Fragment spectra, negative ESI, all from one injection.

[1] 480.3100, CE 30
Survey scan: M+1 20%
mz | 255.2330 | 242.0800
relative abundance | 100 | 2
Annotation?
Best ion formula, uncertain: C23H47NO7P-. RT = 3.0 min.
Possible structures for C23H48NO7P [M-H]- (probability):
- CCCCCCCCCCCCCCCC(=O)OCC(O)COP(=O)(O)OCCN(C)C 0.34
- CCCCCCCCCCCCCCCC(=O)OC(COCC)COP(=O)(O)OCCN 0.04
- not listed 0.62
Peaks:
- 255.2330 C16H31O2-

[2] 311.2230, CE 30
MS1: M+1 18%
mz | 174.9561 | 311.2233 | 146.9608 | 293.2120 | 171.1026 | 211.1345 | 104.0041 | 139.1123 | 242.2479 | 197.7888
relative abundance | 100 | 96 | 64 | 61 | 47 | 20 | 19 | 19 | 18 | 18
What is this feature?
Best ion formula, uncertain: C18H31O4-. Possibly formed in the source. RT = 3.0 min

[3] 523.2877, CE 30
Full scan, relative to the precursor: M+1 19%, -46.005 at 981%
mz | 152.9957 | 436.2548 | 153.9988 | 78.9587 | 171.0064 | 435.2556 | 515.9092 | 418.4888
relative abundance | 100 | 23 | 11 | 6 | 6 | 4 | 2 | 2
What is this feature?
Composition C24H45NO9P-; not identified further. Class: Glycerophospholipids. What was isolated is the M+1 isotope of that ion. RT = 3.0 min

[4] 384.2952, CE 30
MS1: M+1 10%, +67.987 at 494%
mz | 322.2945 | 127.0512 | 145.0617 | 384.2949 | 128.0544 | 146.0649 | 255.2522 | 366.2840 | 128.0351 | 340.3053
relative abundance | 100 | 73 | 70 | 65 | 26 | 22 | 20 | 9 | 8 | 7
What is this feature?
Composition C21H39N2O4-; not identified further. What was isolated is the M+1 isotope of that ion. RT = 3.1 min

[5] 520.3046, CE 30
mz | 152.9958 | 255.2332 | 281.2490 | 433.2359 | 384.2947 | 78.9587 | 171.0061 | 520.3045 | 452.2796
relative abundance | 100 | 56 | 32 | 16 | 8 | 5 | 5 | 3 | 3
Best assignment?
Ion C25H47NO8P-, likely [M-H]- of C25H48NO8P; structure open. Class: Glycerophospholipids. The spectrum may be mixed. RT = 3.1 min.
Possible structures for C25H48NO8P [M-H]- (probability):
- CCCCCCCCC=CCCCCCCCC(=O)OCC(O)COP(=O)(O)OCCNC(C)=O 0.30
- CCCCCCCCC=CCCCCCCCC(=O)NCCOP(=O)(O)OCC(O)COC(C)=O 0.15
- not listed 0.55
Peaks:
- 78.9587 O3P-
- 152.9958 C3H6O5P-
- 171.0061 C3H8O6P-
- 255.2332 C16H31O2-
- 281.2490 C18H33O2-
- 433.2359 C21H38O7P-
- 520.3045 C25H47NO8P- (precursor)

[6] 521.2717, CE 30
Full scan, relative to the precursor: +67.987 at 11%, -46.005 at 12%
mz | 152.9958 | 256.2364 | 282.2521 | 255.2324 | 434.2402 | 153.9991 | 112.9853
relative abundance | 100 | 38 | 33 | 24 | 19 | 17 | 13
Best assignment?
Composition C24H43NO9P-; not identified further. What was isolated is the M+1 isotope of that ion. RT = 3.1 min

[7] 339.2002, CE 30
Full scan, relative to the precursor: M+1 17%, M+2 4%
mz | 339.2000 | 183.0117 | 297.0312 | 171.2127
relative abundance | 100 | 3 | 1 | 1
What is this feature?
Ion C19H31O3S-, likely [M-H]- of C19H32O3S; structure open. This scan alone may not settle the call. RT = 3.1 min.
Possible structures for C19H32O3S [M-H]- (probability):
- 4-tridecylbenzenesulfonic acid, CCCCCCCCCCCCCc1ccc(S(=O)(=O)O)cc1 0.39
- 4-tridecan-3-ylbenzenesulfonic acid, CCCCCCCCCCC(CC)c1ccc(S(=O)(=O)O)cc1 0.04
- 4-(5-methyldodecan-3-yl)benzenesulfonic acid, CCCCCCCC(C)CC(CC)c1ccc(S(=O)(=O)O)cc1 0.03
- not listed 0.54
Peaks:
- 171.2127 C12H27-
- 183.0117 C8H7O3S-
- 339.2000 C19H31O3S- (precursor)

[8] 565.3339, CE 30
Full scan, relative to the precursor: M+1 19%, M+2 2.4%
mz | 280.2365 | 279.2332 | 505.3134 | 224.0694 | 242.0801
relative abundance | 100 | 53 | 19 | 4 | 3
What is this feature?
Composition C27H51NO9P-; not identified further. What was isolated is the M+1 isotope of that ion. RT = 3.1 min

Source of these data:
Organism: Helicoverpa armigera
Mass spectrometer: Thermo Fusion Tribrid Orbitrap
Time: late response (48 h)
Method: negative mode
Material: whole larvae
Treatment: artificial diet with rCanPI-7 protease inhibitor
Medium: artificial diet
Run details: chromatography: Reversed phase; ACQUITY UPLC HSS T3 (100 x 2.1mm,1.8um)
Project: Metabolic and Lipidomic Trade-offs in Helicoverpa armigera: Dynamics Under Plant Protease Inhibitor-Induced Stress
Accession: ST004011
